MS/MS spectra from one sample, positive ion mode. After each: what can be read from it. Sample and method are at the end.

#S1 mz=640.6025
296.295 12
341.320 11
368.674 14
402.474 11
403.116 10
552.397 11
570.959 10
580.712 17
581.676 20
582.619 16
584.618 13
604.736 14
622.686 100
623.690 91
Best ion formula, uncertain: C43H78NO2+. This scan alone may not settle the call. Eluted at 72.5 min.

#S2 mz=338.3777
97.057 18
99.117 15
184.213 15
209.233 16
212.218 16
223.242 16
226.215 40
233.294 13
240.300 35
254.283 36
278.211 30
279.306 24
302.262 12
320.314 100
Best ion formula, uncertain: C23H48N+. Some main peaks are unassigned, so the spectrum may be mixed. Eluted at 72.5 min.

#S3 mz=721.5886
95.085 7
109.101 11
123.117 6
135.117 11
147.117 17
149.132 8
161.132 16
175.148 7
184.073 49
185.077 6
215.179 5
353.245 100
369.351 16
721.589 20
Low-mass fragments fit 161.132 C12H17+, 149.132 C11H17+, 147.117 C11H15+, 135.117 C10H15+, 123.117 C9H15+, 109.101 C8H13+, 95.085 C7H11+. Candidate ion formulas, none certain: C44H82O5P+, score 0.24. Eluted at 72.4 min.

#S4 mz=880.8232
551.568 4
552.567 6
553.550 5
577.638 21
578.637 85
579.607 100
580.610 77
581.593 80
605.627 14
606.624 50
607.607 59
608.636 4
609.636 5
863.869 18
Best ion formula, uncertain: C55H108NO6+. The selected precursor is its M+2 isotope peak. Eluted at 72.1 min.

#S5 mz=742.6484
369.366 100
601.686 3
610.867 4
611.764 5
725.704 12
Best ion formula, uncertain: C51H84NO2+. This scan alone may not settle the call. Some main peaks are unassigned, so the spectrum may be mixed. Eluted at 72.5 min.

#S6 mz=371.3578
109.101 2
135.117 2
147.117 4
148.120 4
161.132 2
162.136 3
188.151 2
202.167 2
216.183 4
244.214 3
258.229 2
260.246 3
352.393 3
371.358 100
Low-mass fragments fit 161.132 C12H17+, 147.117 C11H15+, 135.117 C10H15+, 109.101 C8H13+. Eluted at 72.5 min.

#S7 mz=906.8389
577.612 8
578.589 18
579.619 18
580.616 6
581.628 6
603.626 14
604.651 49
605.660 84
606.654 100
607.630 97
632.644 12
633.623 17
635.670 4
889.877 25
Best ion formula, uncertain: C57H110NO6+. The selected precursor is its M+2 isotope peak. Eluted at 72.1 min.

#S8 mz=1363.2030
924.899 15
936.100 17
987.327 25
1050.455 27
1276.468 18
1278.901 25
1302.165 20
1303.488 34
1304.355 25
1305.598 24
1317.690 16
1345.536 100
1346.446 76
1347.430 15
Best ion formula, uncertain: C94H156NO4+. Another ion of the same compound would help confirm this. Some main peaks are unassigned, so the spectrum may be mixed. Eluted at 72.3 min.

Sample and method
Organism or sample type: Homo sapiens
Instrument: LTQ Orbitrap Velos
Preparation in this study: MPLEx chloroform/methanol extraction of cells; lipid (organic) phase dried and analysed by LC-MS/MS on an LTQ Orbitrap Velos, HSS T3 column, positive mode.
This injection: treatment: mock infection (no virus); method: lipidomics LC-MS/MS, positive mode, HSS T3, LTQ Orbitrap Velos; material: primary lung fibroblasts; time: 48 h
Project: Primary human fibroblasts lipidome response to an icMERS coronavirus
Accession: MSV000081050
